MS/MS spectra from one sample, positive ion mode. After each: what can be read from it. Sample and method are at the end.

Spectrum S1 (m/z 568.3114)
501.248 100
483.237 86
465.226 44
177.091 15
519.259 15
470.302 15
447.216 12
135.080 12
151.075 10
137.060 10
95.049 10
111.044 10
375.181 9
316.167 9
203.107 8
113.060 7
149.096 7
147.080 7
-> Small ions: 151.075 C9H11O2+, 149.096 C10H13O+, 137.060 C8H9O2+, 135.080 C9H11O+, 113.060 C6H9O2+, 111.044 C6H7O2+, 95.049 C6H7O+. RT 8.7 min.

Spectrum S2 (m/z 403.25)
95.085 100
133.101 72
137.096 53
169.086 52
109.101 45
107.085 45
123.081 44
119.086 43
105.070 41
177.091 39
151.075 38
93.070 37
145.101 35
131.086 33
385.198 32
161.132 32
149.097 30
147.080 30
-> Small ions: 161.132 C12H17+, 137.096 C9H13O+, 131.086 C10H11+, 123.081 C8H11O+, 119.086 C9H11+, 109.101 C8H13+, 107.085 C8H11+, 105.070 C8H9+, 95.085 C7H11+, 93.070 C7H9+. RT 8.7 min.

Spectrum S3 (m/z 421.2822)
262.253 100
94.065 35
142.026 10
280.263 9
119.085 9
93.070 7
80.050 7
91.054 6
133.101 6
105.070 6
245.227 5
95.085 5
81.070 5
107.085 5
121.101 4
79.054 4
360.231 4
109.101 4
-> Small ions: 119.085 C9H11+, 105.070 C8H9+, 95.085 C7H11+, 94.065 C6H8N+, 93.070 C7H9+, 91.054 C7H7+, 80.050 C5H6N+. RT 8.7 min.

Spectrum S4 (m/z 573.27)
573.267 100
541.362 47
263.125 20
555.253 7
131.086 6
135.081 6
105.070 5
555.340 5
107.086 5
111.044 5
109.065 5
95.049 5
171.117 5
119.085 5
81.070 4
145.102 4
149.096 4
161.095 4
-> Small ions: 171.117 C13H15+, 149.096 C10H13O+, 135.081 C9H11O+, 131.086 C10H11+, 119.085 C9H11+, 111.044 C6H7O2+, 109.065 C7H9O+, 107.086 C8H11+, 105.070 C8H9+, 95.049 C6H7O+, 81.070 C6H9+. RT 8.7 min.

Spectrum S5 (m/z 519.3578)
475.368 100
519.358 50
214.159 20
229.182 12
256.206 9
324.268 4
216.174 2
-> No confident match or formula. RT 8.8 min.

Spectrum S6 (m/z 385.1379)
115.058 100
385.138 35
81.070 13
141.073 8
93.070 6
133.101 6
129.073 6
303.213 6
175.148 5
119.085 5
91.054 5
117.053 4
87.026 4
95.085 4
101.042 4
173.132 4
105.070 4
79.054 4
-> Small ions: 93.070 C7H9+, 81.070 C6H9+. RT 8.8 min.

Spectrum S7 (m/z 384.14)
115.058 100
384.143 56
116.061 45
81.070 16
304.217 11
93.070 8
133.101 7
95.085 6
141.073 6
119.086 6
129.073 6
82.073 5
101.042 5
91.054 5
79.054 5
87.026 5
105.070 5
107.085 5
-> Small ions: 119.086 C9H11+, 95.085 C7H11+, 93.070 C7H9+, 91.054 C7H7+, 81.070 C6H9+. RT 8.8 min.

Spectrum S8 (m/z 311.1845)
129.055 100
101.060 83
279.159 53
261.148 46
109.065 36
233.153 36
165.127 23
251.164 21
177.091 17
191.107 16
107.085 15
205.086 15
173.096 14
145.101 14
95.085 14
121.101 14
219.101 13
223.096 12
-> Small ions: 165.127 C11H17O+, 129.055 C6H9O3+, 121.101 C9H13+, 109.065 C7H9O+, 107.085 C8H11+, 101.060 C5H9O2+, 95.085 C7H11+. RT 8.8 min.

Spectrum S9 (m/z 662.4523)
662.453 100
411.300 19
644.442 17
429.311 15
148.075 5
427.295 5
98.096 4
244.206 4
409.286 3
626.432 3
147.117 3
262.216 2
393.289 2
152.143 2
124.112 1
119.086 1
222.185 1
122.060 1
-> Small ions: 152.143 C10H18N+, 147.117 C11H15+, 124.112 C8H14N+, 122.060 C7H8NO+, 119.086 C9H11+, 98.096 C6H12N+. RT 8.8 min.

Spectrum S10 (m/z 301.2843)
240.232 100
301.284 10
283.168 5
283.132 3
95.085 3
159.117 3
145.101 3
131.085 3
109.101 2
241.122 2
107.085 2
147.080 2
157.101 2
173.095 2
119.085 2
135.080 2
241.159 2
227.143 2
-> Unknown. RT 8.8 min.

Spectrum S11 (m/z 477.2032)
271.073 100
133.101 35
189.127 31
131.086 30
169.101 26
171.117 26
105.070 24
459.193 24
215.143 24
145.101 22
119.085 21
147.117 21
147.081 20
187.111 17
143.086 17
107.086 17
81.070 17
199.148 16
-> Small ions: 171.117 C13H15+, 169.101 C13H13+, 147.117 C11H15+, 143.086 C11H11+, 131.086 C10H11+, 119.085 C9H11+, 107.086 C8H11+, 105.070 C8H9+, 81.070 C6H9+. RT 8.9 min.

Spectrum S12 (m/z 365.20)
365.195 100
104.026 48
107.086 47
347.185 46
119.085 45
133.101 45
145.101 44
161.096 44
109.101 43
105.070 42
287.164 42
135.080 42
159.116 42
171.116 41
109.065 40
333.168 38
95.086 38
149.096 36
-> Reads as calcium adduct ion (CaC16H36NO3Cl+). A better scan would help confirm this. Estimated probability 0.63. RT 8.9 min.

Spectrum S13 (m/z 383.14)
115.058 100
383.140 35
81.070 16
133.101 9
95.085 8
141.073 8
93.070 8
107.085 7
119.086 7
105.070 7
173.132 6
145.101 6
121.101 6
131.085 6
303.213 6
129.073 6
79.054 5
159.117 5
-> Small ions: 173.132 C13H17+, 159.117 C12H15+, 131.085 C10H11+, 121.101 C9H13+, 119.086 C9H11+, 107.085 C8H11+, 105.070 C8H9+, 95.085 C7H11+, 93.070 C7H9+, 81.070 C6H9+, 79.054 C6H7+. RT 8.9 min.

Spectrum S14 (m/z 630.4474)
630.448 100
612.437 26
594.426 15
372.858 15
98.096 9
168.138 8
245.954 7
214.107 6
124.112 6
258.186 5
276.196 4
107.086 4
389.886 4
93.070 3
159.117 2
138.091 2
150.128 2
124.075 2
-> Small ions: 168.138 C10H18NO+, 159.117 C12H15+, 150.128 C10H16N+, 138.091 C8H12NO+, 124.112 C8H14N+, 124.075 C7H10NO+, 107.086 C8H11+, 98.096 C6H12N+, 93.070 C7H9+. RT 8.9 min.

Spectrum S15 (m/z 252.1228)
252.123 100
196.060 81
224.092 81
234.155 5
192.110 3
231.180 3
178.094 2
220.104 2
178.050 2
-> No confident match or formula. RT 8.9 min.

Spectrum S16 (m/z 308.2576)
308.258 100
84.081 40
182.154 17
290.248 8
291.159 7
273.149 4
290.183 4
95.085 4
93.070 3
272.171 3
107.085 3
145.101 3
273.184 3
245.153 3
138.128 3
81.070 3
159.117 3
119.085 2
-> Small ions: 138.128 C9H16N+, 119.085 C9H11+, 107.085 C8H11+, 95.085 C7H11+, 93.070 C7H9+, 84.081 C5H10N+, 81.070 C6H9+. Often a marker: 84.081 (lysine or pipecolate immonium); isomers are possible. RT 9.0 min.

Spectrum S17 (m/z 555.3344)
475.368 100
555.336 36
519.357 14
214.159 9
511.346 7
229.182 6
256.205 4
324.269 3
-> Not annotated. RT 9.0 min.

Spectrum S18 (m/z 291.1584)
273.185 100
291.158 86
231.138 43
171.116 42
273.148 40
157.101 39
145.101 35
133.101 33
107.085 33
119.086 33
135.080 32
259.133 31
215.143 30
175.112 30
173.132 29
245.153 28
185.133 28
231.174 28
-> Small ions: 173.132 C13H17+, 171.116 C13H15+, 157.101 C12H13+, 135.080 C9H11O+, 119.086 C9H11+, 107.085 C8H11+. RT 9.0 min.

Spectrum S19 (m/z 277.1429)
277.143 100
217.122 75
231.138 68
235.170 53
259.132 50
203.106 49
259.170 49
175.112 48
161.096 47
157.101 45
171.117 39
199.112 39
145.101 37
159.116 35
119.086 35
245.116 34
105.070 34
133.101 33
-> Small ions: 171.117 C13H15+, 159.116 C12H15+, 157.101 C12H13+, 119.086 C9H11+, 105.070 C8H9+. RT 9.0 min.

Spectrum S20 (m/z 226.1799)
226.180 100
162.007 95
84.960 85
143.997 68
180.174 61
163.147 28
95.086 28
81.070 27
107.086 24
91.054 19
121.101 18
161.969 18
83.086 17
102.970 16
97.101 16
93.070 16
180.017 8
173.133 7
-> Small ions: 163.147 C12H19+, 121.101 C9H13+, 107.086 C8H11+, 97.101 C7H13+, 95.086 C7H11+, 93.070 C7H9+, 83.086 C6H11+, 81.070 C6H9+. RT 9.1 min.

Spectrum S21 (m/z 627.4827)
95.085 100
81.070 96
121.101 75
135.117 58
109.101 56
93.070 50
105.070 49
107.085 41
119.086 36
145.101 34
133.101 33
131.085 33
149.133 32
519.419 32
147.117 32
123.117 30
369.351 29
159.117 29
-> Small ions: 159.117 C12H15+, 149.133 C11H17+, 147.117 C11H15+, 135.117 C10H15+, 131.085 C10H11+, 123.117 C9H15+, 121.101 C9H13+, 119.086 C9H11+, 109.101 C8H13+, 107.085 C8H11+, 105.070 C8H9+, 95.085 C7H11+, 93.070 C7H9+, 81.070 C6H9+. RT 9.1 min.

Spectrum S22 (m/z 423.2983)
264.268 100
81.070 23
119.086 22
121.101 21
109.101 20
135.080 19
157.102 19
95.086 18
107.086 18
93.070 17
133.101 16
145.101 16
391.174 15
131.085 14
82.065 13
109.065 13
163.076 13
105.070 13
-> Small ions: 157.102 C12H13+, 135.080 C9H11O+, 131.085 C10H11+, 121.101 C9H13+, 119.086 C9H11+, 109.101 C8H13+, 109.065 C7H9O+, 107.086 C8H11+, 105.070 C8H9+, 95.086 C7H11+, 93.070 C7H9+, 82.065 C5H8N+, 81.070 C6H9+. RT 9.1 min.

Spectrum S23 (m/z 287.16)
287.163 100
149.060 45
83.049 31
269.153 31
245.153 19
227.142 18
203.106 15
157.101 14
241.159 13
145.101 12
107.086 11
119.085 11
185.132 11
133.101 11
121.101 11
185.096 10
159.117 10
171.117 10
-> Small ions: 159.117 C12H15+, 121.101 C9H13+, 119.085 C9H11+, 107.086 C8H11+, 83.049 C5H7O+. RT 9.1 min.

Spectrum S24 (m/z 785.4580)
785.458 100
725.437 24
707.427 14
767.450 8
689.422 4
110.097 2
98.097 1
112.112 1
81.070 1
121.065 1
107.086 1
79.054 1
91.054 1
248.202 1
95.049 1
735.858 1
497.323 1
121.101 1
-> Small ions: 112.112 C7H14N+, 110.097 C7H12N+, 98.097 C6H12N+. RT 9.1 min.

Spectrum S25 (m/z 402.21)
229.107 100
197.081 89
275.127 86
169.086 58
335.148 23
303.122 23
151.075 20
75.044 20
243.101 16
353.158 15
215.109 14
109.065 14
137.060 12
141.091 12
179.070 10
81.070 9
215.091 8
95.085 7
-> Small ions: 141.091 C8H13O2+, 109.065 C7H9O+, 95.085 C7H11+, 81.070 C6H9+, 75.044 C3H7O2+. RT 9.2 min.
